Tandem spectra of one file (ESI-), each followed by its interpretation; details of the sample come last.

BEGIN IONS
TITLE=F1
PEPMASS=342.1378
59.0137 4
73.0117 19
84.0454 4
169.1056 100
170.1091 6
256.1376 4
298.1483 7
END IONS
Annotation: Formula candidates: C16H24NO5S-, score 0.85. The first would be C16H25NO5S as [M-H]-. Assuming C16H24NO5S-: assigned ions: 298.1483 C15H24NO3S-, 169.1056 C10H17S-, 73.0117 C3H5S-, 59.0137 C2H3O2-. Energy setting: 27.5.

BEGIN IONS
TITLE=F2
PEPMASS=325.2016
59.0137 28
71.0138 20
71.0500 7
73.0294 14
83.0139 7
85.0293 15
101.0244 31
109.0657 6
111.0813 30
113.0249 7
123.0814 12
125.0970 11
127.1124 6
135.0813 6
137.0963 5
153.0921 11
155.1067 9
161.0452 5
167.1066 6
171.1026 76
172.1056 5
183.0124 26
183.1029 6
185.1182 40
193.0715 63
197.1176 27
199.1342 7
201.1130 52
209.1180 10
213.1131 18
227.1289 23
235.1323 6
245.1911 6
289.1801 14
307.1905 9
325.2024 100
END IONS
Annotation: A weak lead: FA 18:3;O3, C18H30O5, [M-H]-. Energy setting: 27.5.
Peak formulas, by exact mass: 325.2024 C18H29O5- (precursor); 245.1911 C17H25O- loss of CH4O4; 227.1289 C12H19O4- loss of C6H10O; 213.1131 C11H17O4-; 209.1180 C12H17O3-; 201.1130 C10H17O4-; 199.1342 C11H19O3-; 185.1182 C10H17O3-; 183.1029 C10H15O3-; 171.1026 C9H15O3-; 161.0452 C6H9O5-; 153.0921 C9H13O2-; 135.0813 C9H11O-; 127.1124 C8H15O-; 125.0970 C8H13O-; 123.0814 C8H11O-; 113.0249 C5H5O3-; 111.0813 C7H11O-; 109.0657 C7H9O-; 101.0244 C4H5O3-; 85.0293 C4H5O2-; 83.0139 C4H3O2-; 73.0294 C3H5O2-; 71.0500 C4H7O-; 71.0138 C3H3O2-; 59.0137 C2H3O2-

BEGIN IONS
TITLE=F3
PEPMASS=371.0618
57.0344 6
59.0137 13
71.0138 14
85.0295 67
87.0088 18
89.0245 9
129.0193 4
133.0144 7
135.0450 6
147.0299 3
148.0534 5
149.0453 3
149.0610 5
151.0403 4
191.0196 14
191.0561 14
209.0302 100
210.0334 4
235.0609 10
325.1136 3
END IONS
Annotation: [M-H]- of C15H16O11; best candidate, uncertain: 2-O-caffeoylglucaric acid, O=C(C=Cc1ccc(O)c(O)c1)OC(C(=O)O)C(O)C(O)C(O)C(=O)O. Likely class: Organooxygen compounds. Energy setting: 27.5.
Chance of each structure for C15H16O11 [M-H]-: 0.64 2-O-caffeoylglucaric acid, O=C(C=Cc1ccc(O)c(O)c1)OC(C(=O)O)C(O)C(O)C(O)C(=O)O; 0.07 O=C(C=Cc1ccc(O)c(O)c1)OC(=O)C(O)C(O)C(O)C(O)C(=O)O; 0.29 other
Peak formulas, by exact mass: 235.0609 C12H11O5-; 209.0302 C6H9O8-; 191.0561 C7H11O6-; 191.0196 C6H7O7-; 149.0610 C9H9O2-; 135.0450 C8H7O2-; 133.0144 C4H5O5-; 89.0245 C3H5O3-; 87.0088 C3H3O3-; 85.0295 C4H5O2-; 71.0138 C3H3O2-; 59.0137 C2H3O2-; 57.0344 C3H5O-

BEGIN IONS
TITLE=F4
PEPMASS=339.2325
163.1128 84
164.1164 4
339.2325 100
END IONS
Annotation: Likely 2,2`-Methylenebis(6-tert-butyl-p-cresol), Cc1cc(Cc2cc(C)cc(C(C)(C)C)c2O)c(O)c(C(C)(C)C)c1 (C23H32O2, [M-H]-). Energy setting: 27.5.
Chance of each structure for C23H32O2 [M-H]-: 0.88 2,2`-Methylenebis(6-tert-butyl-p-cresol), Cc1cc(Cc2cc(C)cc(C(C)(C)C)c2O)c(O)c(C(C)(C)C)c1; 0.12 other
Peak formulas, by exact mass: 339.2325 C23H31O2- (precursor); 163.1128 C11H15O- (*c1cc(C)cc(C(C)(C)C)c1O)

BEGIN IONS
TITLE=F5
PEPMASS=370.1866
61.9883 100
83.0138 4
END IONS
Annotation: Formula candidates: C18H28NO7-, score 0.63. Energy setting: 27.5.

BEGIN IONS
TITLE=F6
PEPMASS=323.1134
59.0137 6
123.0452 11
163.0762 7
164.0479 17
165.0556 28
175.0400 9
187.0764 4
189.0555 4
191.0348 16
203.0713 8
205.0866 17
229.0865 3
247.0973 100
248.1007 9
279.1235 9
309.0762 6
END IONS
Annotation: C16H19O7-; most likely C16H20O7 as [M-H]-. No structure assigned. Energy setting: 27.5.
Peak formulas, by exact mass: 279.1235 C15H19O5- loss of CO2; 247.0973 C14H15O4- loss of C2H4O3; 205.0866 C12H13O3-; 203.0713 C12H11O3-; 191.0348 C10H7O4-; 187.0764 C12H11O2-; 175.0400 C10H7O3-; 165.0556 C9H9O3-; 164.0479 C9H8O3-•; 163.0762 C10H11O2-; 123.0452 C7H7O2-; 59.0137 C2H3O2-

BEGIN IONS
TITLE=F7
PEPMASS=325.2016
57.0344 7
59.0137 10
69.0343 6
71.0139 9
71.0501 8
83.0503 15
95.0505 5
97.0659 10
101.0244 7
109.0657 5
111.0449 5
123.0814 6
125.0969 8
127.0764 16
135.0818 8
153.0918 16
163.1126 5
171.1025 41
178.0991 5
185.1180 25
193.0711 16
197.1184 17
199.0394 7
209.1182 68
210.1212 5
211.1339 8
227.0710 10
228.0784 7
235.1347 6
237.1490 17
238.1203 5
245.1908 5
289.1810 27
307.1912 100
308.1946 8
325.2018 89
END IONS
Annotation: A weak lead: FA 18:3;O3, C18H30O5, [M-H]-. Energy setting: 27.5.
Peak formulas, by exact mass: 325.2018 C18H29O5- (precursor); 307.1912 C18H27O4- loss of H2O; 289.1810 C18H25O3- loss of 2 H2O; 245.1908 C17H25O- loss of CH4O4; 235.1347 C14H19O3- loss of C4H10O2; 211.1339 C12H19O3-; 209.1182 C12H17O3-; 197.1184 C11H17O3-; 185.1180 C10H17O3-; 171.1025 C9H15O3-; 163.1126 C11H15O-; 153.0918 C9H13O2-; 135.0818 C9H11O-; 127.0764 C7H11O2-; 125.0969 C8H13O-; 123.0814 C8H11O-; 111.0449 C6H7O2-; 109.0657 C7H9O-; 101.0244 C4H5O3-; 97.0659 C6H9O-; 95.0505 C6H7O-; 83.0503 C5H7O-; 71.0501 C4H7O-; 71.0139 C3H3O2-; 69.0343 C4H5O-; 59.0137 C2H3O2-; 57.0344 C3H5O-

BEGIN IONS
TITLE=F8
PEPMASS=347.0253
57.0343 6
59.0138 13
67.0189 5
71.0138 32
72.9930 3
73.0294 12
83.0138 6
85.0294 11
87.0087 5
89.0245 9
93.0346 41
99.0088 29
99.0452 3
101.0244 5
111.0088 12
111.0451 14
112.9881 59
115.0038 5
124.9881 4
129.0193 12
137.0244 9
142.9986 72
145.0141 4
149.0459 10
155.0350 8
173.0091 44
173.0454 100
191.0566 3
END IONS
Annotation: Ion formula C12H11O12-; adduct and structure open. Energy setting: 27.5.
Peak formulas, by exact mass: 173.0091 C6H5O6-; 155.0350 C7H7O4-; 145.0141 C5H5O5-; 142.9986 C5H3O5-; 137.0244 C7H5O3-; 129.0193 C5H5O4-; 115.0038 C4H3O4-; 112.9881 C4HO4-; 111.0451 C6H7O2-; 111.0088 C5H3O3-; 101.0244 C4H5O3-; 99.0088 C4H3O3-; 93.0346 C6H5O-; 89.0245 C3H5O3-; 87.0087 C3H3O3-; 85.0294 C4H5O2-; 83.0138 C4H3O2-; 73.0294 C3H5O2-; 71.0138 C3H3O2-; 67.0189 C4H3O-; 59.0138 C2H3O2-; 57.0343 C3H5O-

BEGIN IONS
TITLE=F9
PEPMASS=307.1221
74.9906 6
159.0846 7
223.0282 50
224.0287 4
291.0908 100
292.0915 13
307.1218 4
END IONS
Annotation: Formula candidates: C13H23O6S-, score 0.68; C16H20ClN2O2-, score 0.32. The first would be C13H24O6S as [M-H]-. Assuming C13H23O6S-: assigned ions: 291.0908 C12H19O6S-, 223.0282 C7H11O6S-, 159.0846 C8H15OS-, 74.9906 C2H3OS-. Energy setting: 27.5.

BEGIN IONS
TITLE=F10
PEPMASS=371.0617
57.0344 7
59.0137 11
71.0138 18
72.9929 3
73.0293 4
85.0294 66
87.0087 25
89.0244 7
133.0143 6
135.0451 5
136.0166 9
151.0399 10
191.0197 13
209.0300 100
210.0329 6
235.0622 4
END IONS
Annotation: [M-H]- of C15H16O11; best candidate, uncertain: 2-O-caffeoylglucaric acid, O=C(C=Cc1ccc(O)c(O)c1)OC(C(=O)O)C(O)C(O)C(O)C(=O)O. Likely class: Organooxygen compounds. Energy setting: 27.5.
Chance of each structure for C15H16O11 [M-H]-: 0.64 2-O-caffeoylglucaric acid, O=C(C=Cc1ccc(O)c(O)c1)OC(C(=O)O)C(O)C(O)C(O)C(=O)O; 0.07 O=C(C=Cc1ccc(O)c(O)c1)OC(=O)C(O)C(O)C(O)C(O)C(=O)O; 0.29 other
Peak formulas, by exact mass: 209.0300 C6H9O8-; 191.0197 C6H7O7-; 151.0399 C8H7O3-; 135.0451 C8H7O2-; 133.0143 C4H5O5-; 89.0244 C3H5O3-; 87.0087 C3H3O3-; 85.0294 C4H5O2-; 71.0138 C3H3O2-; 59.0137 C2H3O2-; 57.0344 C3H5O-

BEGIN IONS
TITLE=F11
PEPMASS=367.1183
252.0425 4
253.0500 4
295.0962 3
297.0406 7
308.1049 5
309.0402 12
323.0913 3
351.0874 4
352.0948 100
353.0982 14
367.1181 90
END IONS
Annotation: Tentatively Icaritin, COc1ccc(-c2oc3c(CC=C(C)C)c(O)cc(O)c3c(=O)c2O)cc1 or a related isomer (C21H20O6, [M-H]-). Energy setting: 27.5.
Peak formulas, by exact mass: 367.1181 C21H19O6- (precursor); 352.0948 C20H16O6-•; 309.0402 C17H9O6- loss of C4H10; 297.0406 C16H9O6- loss of C5H10

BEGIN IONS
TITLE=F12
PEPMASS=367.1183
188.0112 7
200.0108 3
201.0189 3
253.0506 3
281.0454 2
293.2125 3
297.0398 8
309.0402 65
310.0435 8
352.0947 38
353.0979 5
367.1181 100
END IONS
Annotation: Tentatively Icaritin, COc1ccc(-c2oc3c(CC=C(C)C)c(O)cc(O)c3c(=O)c2O)cc1 or a related isomer (C21H20O6, [M-H]-). Energy setting: 27.5.
Peak formulas, by exact mass: 367.1181 C21H19O6- (precursor); 352.0947 C20H16O6-•; 309.0402 C17H9O6- loss of C4H10; 253.0506 C15H9O4-

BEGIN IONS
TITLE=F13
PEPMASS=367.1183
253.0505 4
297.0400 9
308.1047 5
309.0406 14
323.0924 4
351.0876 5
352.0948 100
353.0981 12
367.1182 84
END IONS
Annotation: Tentatively Icaritin, COc1ccc(-c2oc3c(CC=C(C)C)c(O)cc(O)c3c(=O)c2O)cc1 or a related isomer (C21H20O6, [M-H]-). Energy setting: 27.5.
Peak formulas, by exact mass: 367.1182 C21H19O6- (precursor); 352.0948 C20H16O6-•; 351.0876 C20H15O6- loss of CH4; 323.0924 C19H15O5- loss of C2H4O; 309.0406 C17H9O6- loss of C4H10; 297.0400 C16H9O6- loss of C5H10

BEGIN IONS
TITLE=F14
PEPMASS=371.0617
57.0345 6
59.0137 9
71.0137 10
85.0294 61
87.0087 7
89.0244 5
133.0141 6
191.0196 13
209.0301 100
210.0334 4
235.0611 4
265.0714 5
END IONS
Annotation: [M-H]- of C15H16O11; best candidate, uncertain: 2-O-caffeoylglucaric acid, O=C(C=Cc1ccc(O)c(O)c1)OC(C(=O)O)C(O)C(O)C(O)C(=O)O. Likely class: Organooxygen compounds. Energy setting: 27.5.
Chance of each structure for C15H16O11 [M-H]-: 0.66 2-O-caffeoylglucaric acid, O=C(C=Cc1ccc(O)c(O)c1)OC(C(=O)O)C(O)C(O)C(O)C(=O)O; 0.07 O=C(C=Cc1ccc(O)c(O)c1)OC(=O)C(O)C(O)C(O)C(O)C(=O)O; 0.27 other
Peak formulas, by exact mass: 265.0714 C13H13O6-; 235.0611 C12H11O5-; 209.0301 C6H9O8-; 191.0196 C6H7O7-; 133.0141 C4H5O5-; 89.0244 C3H5O3-; 87.0087 C3H3O3-; 85.0294 C4H5O2-; 71.0137 C3H3O2-; 59.0137 C2H3O2-; 57.0345 C3H5O-

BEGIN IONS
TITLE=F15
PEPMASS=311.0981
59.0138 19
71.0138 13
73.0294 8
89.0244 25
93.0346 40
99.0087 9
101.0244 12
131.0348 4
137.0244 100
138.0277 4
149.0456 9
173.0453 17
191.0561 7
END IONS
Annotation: C11H19O10-; most likely C11H20O10 as [M-H]-. No structure assigned. Energy setting: 27.5.
Peak formulas, by exact mass: 191.0561 C7H11O6-; 173.0453 C7H9O5-; 149.0456 C5H9O5-; 137.0244 C7H5O3-; 101.0244 C4H5O3-; 99.0087 C4H3O3-; 93.0346 C6H5O-; 89.0244 C3H5O3-; 73.0294 C3H5O2-; 71.0138 C3H3O2-; 59.0138 C2H3O2-

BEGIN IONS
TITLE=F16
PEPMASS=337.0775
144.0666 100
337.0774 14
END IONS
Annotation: Tentative composition C12H17O11-. Some main peaks are unassigned, so the spectrum may be mixed. Energy setting: 27.5.
